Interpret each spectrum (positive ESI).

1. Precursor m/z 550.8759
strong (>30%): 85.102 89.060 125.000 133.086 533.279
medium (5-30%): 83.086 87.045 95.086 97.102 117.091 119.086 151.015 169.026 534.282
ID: By mass alone: 119.086 C9H11+, 117.091 C6H13O2+, 97.102 C7H13+, 95.086 C7H11+, 89.060 C4H9O2+, 87.045 C4H7O2+, 85.102 C6H13+, 83.086 C6H11+. Formula: undetermined. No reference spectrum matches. RT = 2250 s

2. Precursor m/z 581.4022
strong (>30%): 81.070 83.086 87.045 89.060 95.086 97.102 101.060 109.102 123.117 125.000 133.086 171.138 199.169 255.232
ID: By mass alone: 123.117 C9H15+, 109.102 C8H13+, 101.060 C5H9O2+, 97.102 C7H13+, 95.086 C7H11+, 89.060 C4H9O2+, 87.045 C4H7O2+, 83.086 C6H11+, 81.070 C6H9+. Formula: undetermined. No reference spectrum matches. RT = 2251 s

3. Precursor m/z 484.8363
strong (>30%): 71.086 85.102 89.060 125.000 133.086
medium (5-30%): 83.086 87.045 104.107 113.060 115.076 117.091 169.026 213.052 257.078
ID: By mass alone: 117.091 C6H13O2+, 115.076 C6H11O2+, 113.060 C6H9O2+, 104.107 C5H14NO+, 89.060 C4H9O2+, 87.045 C4H7O2+, 85.102 C6H13+, 83.086 C6H11+, 71.086 C5H11+. Formula: undetermined. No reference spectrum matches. RT = 2252 s

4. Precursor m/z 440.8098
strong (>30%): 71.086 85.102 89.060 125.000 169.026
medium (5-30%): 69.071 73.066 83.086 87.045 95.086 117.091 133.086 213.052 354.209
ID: By mass alone: 117.091 C6H13O2+, 95.086 C7H11+, 89.060 C4H9O2+, 87.045 C4H7O2+, 85.102 C6H13+, 83.086 C6H11+, 73.066 C4H9O+, 71.086 C5H11+, 69.071 C5H9+. Formula: undetermined. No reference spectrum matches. RT = 2252 s

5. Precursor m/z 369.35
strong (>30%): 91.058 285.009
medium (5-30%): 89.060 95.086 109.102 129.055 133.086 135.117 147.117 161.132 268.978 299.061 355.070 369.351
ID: By mass alone: 147.117 C11H15+, 135.117 C10H15+, 109.102 C8H13+, 95.086 C7H11+, 89.060 C4H9O2+. Formula: undetermined. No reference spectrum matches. RT = 2252 s

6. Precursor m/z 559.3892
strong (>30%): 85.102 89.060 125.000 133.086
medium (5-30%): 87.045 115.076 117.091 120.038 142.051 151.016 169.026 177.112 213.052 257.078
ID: By mass alone: 142.051 C6H8NO3+, 117.091 C6H13O2+, 115.076 C6H11O2+, 89.060 C4H9O2+, 87.045 C4H7O2+, 85.102 C6H13+. Formula: undetermined. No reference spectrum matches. RT = 2253 s

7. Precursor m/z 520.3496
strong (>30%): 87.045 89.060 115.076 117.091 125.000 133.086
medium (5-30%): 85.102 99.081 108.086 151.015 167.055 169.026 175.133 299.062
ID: By mass alone: 117.091 C6H13O2+, 115.076 C6H11O2+, 99.081 C6H11O+, 89.060 C4H9O2+, 87.045 C4H7O2+, 85.102 C6H13+. Formula: undetermined. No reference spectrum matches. RT = 2253 s

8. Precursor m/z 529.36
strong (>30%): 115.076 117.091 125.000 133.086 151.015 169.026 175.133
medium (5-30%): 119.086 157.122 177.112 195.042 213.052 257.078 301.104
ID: By mass alone: 119.086 C9H11+, 117.091 C6H13O2+, 115.076 C6H11O2+. Formula: undetermined. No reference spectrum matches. RT = 2254 s

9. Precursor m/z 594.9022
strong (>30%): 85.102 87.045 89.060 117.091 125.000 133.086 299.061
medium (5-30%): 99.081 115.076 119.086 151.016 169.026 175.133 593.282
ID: By mass alone: 119.086 C9H11+, 117.091 C6H13O2+, 115.076 C6H11O2+, 99.081 C6H11O+, 89.060 C4H9O2+, 87.045 C4H7O2+, 85.102 C6H13+. Formula: undetermined. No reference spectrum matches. RT = 2254 s

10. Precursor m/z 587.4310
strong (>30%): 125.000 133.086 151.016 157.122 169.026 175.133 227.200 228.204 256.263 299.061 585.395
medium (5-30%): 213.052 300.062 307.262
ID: Formula: undetermined. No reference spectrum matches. RT = 2254 s

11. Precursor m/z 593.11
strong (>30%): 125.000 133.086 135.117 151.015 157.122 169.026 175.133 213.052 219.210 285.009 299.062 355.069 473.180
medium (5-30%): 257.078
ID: By mass alone: 135.117 C10H15+. Formula: undetermined. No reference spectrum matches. RT = 2254 s

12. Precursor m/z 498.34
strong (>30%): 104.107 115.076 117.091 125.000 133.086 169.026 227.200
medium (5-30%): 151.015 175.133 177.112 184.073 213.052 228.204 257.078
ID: By mass alone: 117.091 C6H13O2+, 115.076 C6H11O2+, 104.107 C5H14NO+. Formula: undetermined. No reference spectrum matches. RT = 2254 s

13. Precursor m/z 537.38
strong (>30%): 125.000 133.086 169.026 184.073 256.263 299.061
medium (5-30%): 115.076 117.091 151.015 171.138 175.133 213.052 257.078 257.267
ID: By mass alone: 117.091 C6H13O2+, 115.076 C6H11O2+. Formula: undetermined. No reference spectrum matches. RT = 2255 s

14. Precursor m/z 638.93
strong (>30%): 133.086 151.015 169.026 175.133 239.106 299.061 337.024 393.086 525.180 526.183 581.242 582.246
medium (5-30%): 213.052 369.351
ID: Formula: undetermined. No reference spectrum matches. RT = 2255 s

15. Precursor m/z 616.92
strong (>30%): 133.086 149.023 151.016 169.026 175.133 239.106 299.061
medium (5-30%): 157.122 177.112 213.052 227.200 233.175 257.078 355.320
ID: Formula: undetermined. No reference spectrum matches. RT = 2255 s

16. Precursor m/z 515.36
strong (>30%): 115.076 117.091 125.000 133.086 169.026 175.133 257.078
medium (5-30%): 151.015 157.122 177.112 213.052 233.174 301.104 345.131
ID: By mass alone: 117.091 C6H13O2+, 115.076 C6H11O2+. Formula: undetermined. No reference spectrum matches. RT = 2255 s

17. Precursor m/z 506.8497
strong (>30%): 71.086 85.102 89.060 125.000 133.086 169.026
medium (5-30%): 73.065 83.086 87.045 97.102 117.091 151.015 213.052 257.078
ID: By mass alone: 97.102 C7H13+, 89.060 C4H9O2+, 87.045 C4H7O2+, 85.102 C6H13+, 83.086 C6H11+, 73.065 C4H9O+, 71.086 C5H11+. Formula: undetermined. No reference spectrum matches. RT = 2257 s

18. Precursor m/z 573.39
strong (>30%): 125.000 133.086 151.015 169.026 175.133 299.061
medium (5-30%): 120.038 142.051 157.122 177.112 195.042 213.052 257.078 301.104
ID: By mass alone: 142.051 C6H8NO3+. Formula: undetermined. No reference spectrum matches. RT = 2257 s

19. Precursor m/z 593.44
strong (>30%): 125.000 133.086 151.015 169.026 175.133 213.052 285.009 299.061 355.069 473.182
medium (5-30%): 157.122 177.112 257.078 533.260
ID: Formula: undetermined. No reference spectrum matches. RT = 2258 s

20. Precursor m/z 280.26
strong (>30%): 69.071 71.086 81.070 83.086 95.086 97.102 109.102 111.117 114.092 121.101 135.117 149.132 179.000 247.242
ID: By mass alone: 71.086 C5H11+, 69.071 C5H9+. Formula: undetermined. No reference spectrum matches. RT = 2259 s

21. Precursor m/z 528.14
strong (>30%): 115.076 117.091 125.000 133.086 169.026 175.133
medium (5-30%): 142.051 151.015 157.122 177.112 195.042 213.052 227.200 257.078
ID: By mass alone: 142.051 C6H8NO3+, 117.091 C6H13O2+, 115.076 C6H11O2+. Formula: undetermined. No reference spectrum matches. RT = 2259 s

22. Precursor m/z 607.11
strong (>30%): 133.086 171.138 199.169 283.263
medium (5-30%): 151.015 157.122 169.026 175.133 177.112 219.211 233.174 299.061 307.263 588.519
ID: Formula: undetermined. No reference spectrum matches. RT = 2259 s

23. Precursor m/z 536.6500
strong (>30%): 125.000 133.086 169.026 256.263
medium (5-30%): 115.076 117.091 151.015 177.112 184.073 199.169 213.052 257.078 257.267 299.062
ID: By mass alone: 117.091 C6H13O2+, 115.076 C6H11O2+. Formula: undetermined. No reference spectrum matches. RT = 2260 s

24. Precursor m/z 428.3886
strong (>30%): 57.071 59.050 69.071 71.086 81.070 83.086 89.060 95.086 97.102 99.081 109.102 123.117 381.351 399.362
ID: By mass alone: 123.117 C9H15+, 109.102 C8H13+, 99.081 C6H11O+, 97.102 C7H13+, 95.086 C7H11+, 89.060 C4H9O2+, 83.086 C6H11+, 81.070 C6H9+, 71.086 C5H11+, 69.071 C5H9+, 59.050 C3H7O+, 57.071 C4H9+. Formula: undetermined. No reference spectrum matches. RT = 2260 s

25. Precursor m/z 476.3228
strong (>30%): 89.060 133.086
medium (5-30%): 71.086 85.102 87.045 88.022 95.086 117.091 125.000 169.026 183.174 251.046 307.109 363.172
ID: By mass alone: 117.091 C6H13O2+, 95.086 C7H11+, 89.060 C4H9O2+, 87.045 C4H7O2+, 85.102 C6H13+, 71.086 C5H11+. Formula: undetermined. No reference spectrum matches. RT = 2260 s

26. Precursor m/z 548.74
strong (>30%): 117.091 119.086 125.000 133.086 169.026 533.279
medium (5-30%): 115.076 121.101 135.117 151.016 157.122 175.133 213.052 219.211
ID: By mass alone: 135.117 C10H15+, 121.101 C9H13+, 119.086 C9H11+, 117.091 C6H13O2+, 115.076 C6H11O2+. Formula: undetermined. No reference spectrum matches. RT = 2261 s

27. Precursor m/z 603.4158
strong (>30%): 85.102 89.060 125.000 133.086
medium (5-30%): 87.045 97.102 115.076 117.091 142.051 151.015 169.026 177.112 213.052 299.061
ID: By mass alone: 142.051 C6H8NO3+, 117.091 C6H13O2+, 115.076 C6H11O2+, 97.102 C7H13+, 89.060 C4H9O2+, 87.045 C4H7O2+, 85.102 C6H13+. Formula: undetermined. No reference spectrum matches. RT = 2261 s

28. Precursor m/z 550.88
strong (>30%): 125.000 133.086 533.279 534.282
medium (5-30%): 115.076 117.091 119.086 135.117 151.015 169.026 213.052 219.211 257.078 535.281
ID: By mass alone: 135.117 C10H15+, 119.086 C9H11+, 117.091 C6H13O2+, 115.076 C6H11O2+. Formula: undetermined. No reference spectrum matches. RT = 2261 s

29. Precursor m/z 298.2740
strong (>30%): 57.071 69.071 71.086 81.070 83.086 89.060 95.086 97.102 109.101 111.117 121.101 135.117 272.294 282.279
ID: By mass alone: 111.117 C8H15+, 109.101 C8H13+, 97.102 C7H13+, 95.086 C7H11+, 89.060 C4H9O2+, 83.086 C6H11+, 81.070 C6H9+, 71.086 C5H11+, 69.071 C5H9+, 57.071 C4H9+. Formula: undetermined. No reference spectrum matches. RT = 2261 s

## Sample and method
Organism: Theonella swinhoei
Acquired on: Q Exactive
Preparation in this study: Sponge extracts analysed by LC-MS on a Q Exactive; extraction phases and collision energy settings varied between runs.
Title: Theonella swinhoei (white chemotype)
MassIVE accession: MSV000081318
